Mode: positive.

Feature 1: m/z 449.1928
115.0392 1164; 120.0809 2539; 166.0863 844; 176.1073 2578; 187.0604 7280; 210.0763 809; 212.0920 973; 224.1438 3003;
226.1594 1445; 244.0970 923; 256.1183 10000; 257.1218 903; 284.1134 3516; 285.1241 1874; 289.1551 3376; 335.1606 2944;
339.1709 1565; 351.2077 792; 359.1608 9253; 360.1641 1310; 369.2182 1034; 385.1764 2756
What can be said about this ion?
C22H29N2O8+; most likely C22H28N2O8 as [M+H]+. No structure assigned. This scan alone may not settle the call. Confidence 0.86. It comes off at 4.2 min.
Peak formulas, by exact mass: 115.0392 C5H7O3+; 166.0863 C9H12NO2+; 176.1073 C11H14NO+; 187.0604 C8H11O5+; 210.0763 C10H12NO4+; 212.0920 C10H14NO4+; 224.1438 C16H18N+; 226.1594 C16H20N+; 244.0970 C14H14NO3+; 256.1183 C12H18NO5+; 284.1134 C13H18NO6+; 285.1241 C16H17N2O3+; 289.1551 C16H21N2O3+; 335.1606 C17H23N2O5+; 339.1709 C20H23N2O3+; 359.1608 C19H23N2O5+ (C3H6O3 lost); 385.1764 C21H25N2O5+ (CH2O2 + H2O lost)

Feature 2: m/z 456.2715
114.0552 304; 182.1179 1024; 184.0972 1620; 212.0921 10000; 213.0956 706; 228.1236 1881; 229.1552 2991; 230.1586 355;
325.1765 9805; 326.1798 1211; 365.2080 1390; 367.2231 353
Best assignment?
C22H38N3O7+; most likely C22H37N3O7 as [M+H]+. No structure assigned. Class: Carboxylic acids and derivatives. Confidence 0.89. It comes off at 4.4 min.
Peak formulas, by exact mass: 182.1179 C10H16NO2+; 184.0972 C9H14NO3+; 212.0921 C10H14NO4+; 228.1236 C11H18NO4+; 229.1552 C11H21N2O3+; 325.1765 C16H25N2O5+; 365.2080 C19H29N2O5+ (C3H9NO2 lost)

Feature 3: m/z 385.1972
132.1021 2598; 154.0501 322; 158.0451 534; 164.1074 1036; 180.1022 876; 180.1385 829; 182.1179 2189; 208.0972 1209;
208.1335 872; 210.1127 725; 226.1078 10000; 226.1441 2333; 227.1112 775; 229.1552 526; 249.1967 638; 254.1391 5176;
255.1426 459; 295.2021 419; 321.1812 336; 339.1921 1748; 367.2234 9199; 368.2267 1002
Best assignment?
C18H29N2O7+; most likely C18H28N2O7 as [M+H]+. No structure assigned. Class: Carboxylic acids and derivatives. Confidence 0.84. It comes off at 4.5 min.
Peak formulas, by exact mass: 132.1021 C6H14NO2+; 158.0451 C6H8NO4+; 164.1074 C10H14NO+; 180.1022 C10H14NO2+; 180.1385 C11H18NO+; 182.1179 C10H16NO2+; 208.0972 C11H14NO3+; 208.1335 C12H18NO2+; 210.1127 C11H16NO3+; 226.1078 C11H16NO4+; 226.1441 C12H20NO3+; 229.1552 C11H21N2O3+; 249.1967 C15H25N2O+; 254.1391 C13H20NO4+; 295.2021 C16H27N2O3+ (C2H2O4 lost); 339.1921 C17H27N2O5+ (CH2O2 lost)

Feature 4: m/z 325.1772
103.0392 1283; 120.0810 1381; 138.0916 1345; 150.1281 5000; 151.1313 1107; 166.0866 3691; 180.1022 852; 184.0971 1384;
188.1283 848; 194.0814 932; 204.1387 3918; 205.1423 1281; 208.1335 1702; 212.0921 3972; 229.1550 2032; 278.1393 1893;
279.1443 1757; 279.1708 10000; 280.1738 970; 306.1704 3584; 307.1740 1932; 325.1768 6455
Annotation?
Ion formula probably C16H25N2O5+. This scan alone may not settle the call. Confidence 0.80. It comes off at 4.2 min.
Peak formulas, by exact mass: 103.0392 C4H7O3+; 138.0916 C8H12NO+; 150.1281 C10H16N+; 166.0866 C9H12NO2+; 180.1022 C10H14NO2+; 184.0971 C9H14NO3+; 188.1283 C9H18NO3+; 194.0814 C10H12NO3+; 204.1387 C13H18NO+; 208.1335 C12H18NO2+; 212.0921 C10H14NO4+; 229.1550 C11H21N2O3+ (C5H4O2 lost); 278.1393 C15H20NO4+ (CH5NO lost); 279.1708 C15H23N2O3+ (CH2O2 lost); 325.1768 C16H25N2O5+ (precursor)

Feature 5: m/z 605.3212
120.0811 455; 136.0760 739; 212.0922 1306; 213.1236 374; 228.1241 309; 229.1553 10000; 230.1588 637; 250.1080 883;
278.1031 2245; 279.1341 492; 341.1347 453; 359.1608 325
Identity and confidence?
Ion formula probably C30H45N4O9+. Confidence 0.58. It comes off at 4.1 min.
Peak formulas, by exact mass: 136.0760 C8H10NO+; 212.0922 C10H14NO4+; 229.1553 C11H21N2O3+; 250.1080 C13H16NO4+; 278.1031 C14H16NO5+; 279.1341 C14H19N2O4+; 341.1347 C15H21N2O7+

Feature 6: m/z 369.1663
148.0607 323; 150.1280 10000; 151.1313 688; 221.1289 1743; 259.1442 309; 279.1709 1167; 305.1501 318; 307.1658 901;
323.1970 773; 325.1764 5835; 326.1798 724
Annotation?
Precursor loses CO2 to 325.1764. Fragments with one fitting formula: 150.1280 C10H16N+. Candidate ion formulas, none certain: C17H25N2O7+ 0.15. It comes off at 4.5 min.

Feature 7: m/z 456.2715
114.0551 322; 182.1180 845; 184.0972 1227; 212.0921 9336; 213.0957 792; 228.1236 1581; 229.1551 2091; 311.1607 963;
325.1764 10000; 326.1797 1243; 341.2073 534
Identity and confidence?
C22H38N3O7+; most likely C22H37N3O7 as [M+H]+. No structure assigned. Class: Carboxylic acids and derivatives. Confidence 0.88. It comes off at 4.2 min.
Peak formulas, by exact mass: 182.1180 C10H16NO2+; 184.0972 C9H14NO3+; 212.0921 C10H14NO4+; 228.1236 C11H18NO4+; 229.1551 C11H21N2O3+; 311.1607 C15H23N2O5+; 325.1764 C16H25N2O5+; 341.2073 C17H29N2O5+

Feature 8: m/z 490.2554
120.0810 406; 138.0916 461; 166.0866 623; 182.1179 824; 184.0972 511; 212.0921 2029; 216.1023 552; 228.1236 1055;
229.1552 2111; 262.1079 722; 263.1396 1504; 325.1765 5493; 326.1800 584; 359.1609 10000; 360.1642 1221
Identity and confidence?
C25H36N3O7+; most likely C25H35N3O7 as [M+H]+. No structure assigned. Confidence 0.89. It comes off at 4.3 min.
Peak formulas, by exact mass: 138.0916 C8H12NO+; 166.0866 C9H12NO2+; 182.1179 C10H16NO2+; 184.0972 C9H14NO3+; 212.0921 C10H14NO4+; 216.1023 C13H14NO2+; 228.1236 C11H18NO4+; 229.1552 C11H21N2O3+; 262.1079 C14H16NO4+; 263.1396 C14H19N2O3+; 325.1765 C16H25N2O5+; 359.1609 C19H23N2O5+

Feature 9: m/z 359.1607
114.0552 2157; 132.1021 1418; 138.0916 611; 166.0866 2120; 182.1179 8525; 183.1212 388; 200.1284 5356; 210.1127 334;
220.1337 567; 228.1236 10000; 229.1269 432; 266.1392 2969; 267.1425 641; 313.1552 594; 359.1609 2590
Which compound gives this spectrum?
Ion formula probably C19H23N2O5+. Confidence 0.55. It comes off at 4.2 min.
Peak formulas, by exact mass: 114.0552 C5H8NO2+; 132.1021 C6H14NO2+; 138.0916 C8H12NO+; 166.0866 C9H12NO2+; 182.1179 C10H16NO2+; 200.1284 C10H18NO3+; 220.1337 C13H18NO2+; 228.1236 C11H18NO4+; 266.1392 C14H20NO4+ (C5H3NO lost); 313.1552 C18H21N2O3+ (CH2O2 lost); 359.1609 C19H23N2O5+ (precursor)

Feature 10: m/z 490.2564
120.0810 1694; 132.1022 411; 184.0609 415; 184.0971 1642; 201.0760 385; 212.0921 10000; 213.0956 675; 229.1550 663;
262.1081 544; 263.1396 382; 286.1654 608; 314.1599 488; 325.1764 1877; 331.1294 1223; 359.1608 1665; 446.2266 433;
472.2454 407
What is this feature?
C25H36N3O7+; most likely C25H35N3O7 as [M+H]+. No structure assigned. Confidence 0.88. It comes off at 4.6 min.
Peak formulas, by exact mass: 132.1022 C6H14NO2+; 184.0609 C8H10NO4+; 184.0971 C9H14NO3+; 212.0921 C10H14NO4+; 229.1550 C11H21N2O3+; 262.1081 C14H16NO4+; 286.1654 C14H24NO5+; 314.1599 C15H24NO6+; 325.1764 C16H25N2O5+; 331.1294 C17H19N2O5+; 359.1608 C19H23N2O5+; 472.2454 C25H34N3O6+ (H2O lost)

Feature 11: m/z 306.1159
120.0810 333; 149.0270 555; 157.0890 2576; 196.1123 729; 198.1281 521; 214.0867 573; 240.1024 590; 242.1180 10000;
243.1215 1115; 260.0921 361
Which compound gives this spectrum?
Candidate ion formulas, none certain: C16H20NO3S+ 0.77. If right, neutral C16H19NO3S, [M+H]+. Assuming C16H20NO3S+: fragment formulas: 242.1180 C15H16NO2+, 240.1024 C15H14NO2+, 214.0867 C13H12NO2+, 198.1281 C14H16N+, 196.1123 C14H14N+, 149.0270 C5H9O3S+. It comes off at 4.6 min.

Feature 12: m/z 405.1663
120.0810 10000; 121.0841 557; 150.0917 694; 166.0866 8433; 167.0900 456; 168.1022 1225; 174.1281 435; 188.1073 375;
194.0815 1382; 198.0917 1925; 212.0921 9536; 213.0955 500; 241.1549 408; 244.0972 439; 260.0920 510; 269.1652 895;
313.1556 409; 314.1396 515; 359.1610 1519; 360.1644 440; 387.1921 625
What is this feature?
C20H25N2O7+; most likely C20H24N2O7 as [M+H]+. No structure assigned. Confidence 0.87. It comes off at 4.6 min.
Peak formulas, by exact mass: 150.0917 C9H12NO+; 166.0866 C9H12NO2+; 168.1022 C9H14NO2+; 174.1281 C12H16N+; 194.0815 C10H12NO3+; 198.0917 C13H12NO+; 212.0921 C10H14NO4+; 241.1549 C12H21N2O3+; 244.0972 C14H14NO3+; 260.0920 C14H14NO4+; 269.1652 C17H21N2O+; 313.1556 C18H21N2O3+ (C2H4O4 lost); 314.1396 C18H20NO4+ (C2H5NO3 lost); 359.1610 C19H23N2O5+ (CH2O2 lost)

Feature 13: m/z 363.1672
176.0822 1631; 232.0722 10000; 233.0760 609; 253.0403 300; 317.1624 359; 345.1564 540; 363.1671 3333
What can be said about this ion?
Ion formula probably C17H23N4O5+. Confidence 0.69. It comes off at 4.2 min.
Peak formulas, by exact mass: 176.0822 C9H10N3O+; 232.0722 C11H10N3O3+; 345.1564 C17H21N4O4+ (H2O lost); 363.1671 C17H23N4O5+ (precursor)

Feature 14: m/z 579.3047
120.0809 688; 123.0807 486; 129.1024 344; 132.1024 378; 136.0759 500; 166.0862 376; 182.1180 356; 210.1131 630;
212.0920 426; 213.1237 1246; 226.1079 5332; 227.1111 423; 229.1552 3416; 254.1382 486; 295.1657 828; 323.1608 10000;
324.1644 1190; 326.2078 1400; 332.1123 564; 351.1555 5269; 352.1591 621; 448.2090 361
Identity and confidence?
C28H43N4O9+; most likely C28H42N4O9 as [M+H]+. No structure assigned. Confidence 0.76. It comes off at 4.6 min.
Peak formulas, by exact mass: 123.0807 C8H11O+; 136.0759 C8H10NO+; 210.1131 C11H16NO3+; 212.0920 C10H14NO4+; 213.1237 C10H17N2O3+; 226.1079 C11H16NO4+; 229.1552 C11H21N2O3+; 254.1382 C13H20NO4+; 295.1657 C15H23N2O4+; 323.1608 C16H23N2O5+; 326.2078 C16H28N3O4+; 332.1123 C17H18NO6+; 351.1555 C17H23N2O6+

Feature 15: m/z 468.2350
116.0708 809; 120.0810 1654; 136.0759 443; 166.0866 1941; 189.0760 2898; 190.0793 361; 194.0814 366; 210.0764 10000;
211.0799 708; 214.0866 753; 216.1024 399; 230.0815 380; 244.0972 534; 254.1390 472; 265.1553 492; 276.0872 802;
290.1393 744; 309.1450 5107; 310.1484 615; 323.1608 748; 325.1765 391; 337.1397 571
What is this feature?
Ion formula probably C22H34N3O8+. This scan alone may not settle the call. Confidence 0.79. It comes off at 4.2 min.
Peak formulas, by exact mass: 116.0708 C5H10NO2+; 136.0759 C8H10NO+; 166.0866 C9H12NO2+; 189.0760 C8H13O5+; 210.0764 C10H12NO4+; 214.0866 C13H12NO2+; 244.0972 C14H14NO3+; 254.1390 C13H20NO4+; 265.1553 C14H21N2O3+; 276.0872 C14H14NO5+; 290.1393 C16H20NO4+; 309.1450 C15H21N2O5+; 323.1608 C16H23N2O5+; 337.1397 C16H21N2O6+

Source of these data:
Species: Bacillus sp. YR335
Mass spectrometer: Q Exactive
Study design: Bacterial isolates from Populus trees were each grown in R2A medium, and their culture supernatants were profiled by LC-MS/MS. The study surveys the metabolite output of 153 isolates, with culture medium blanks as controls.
Sample: strain: Bacillus sp. YR335; method: C18 reverse phase, positive mode, Q Exactive; medium: R2A; material: culture supernatant; extract: methanol-water (1:1)
Project: Populus trees 153 microbial isolates
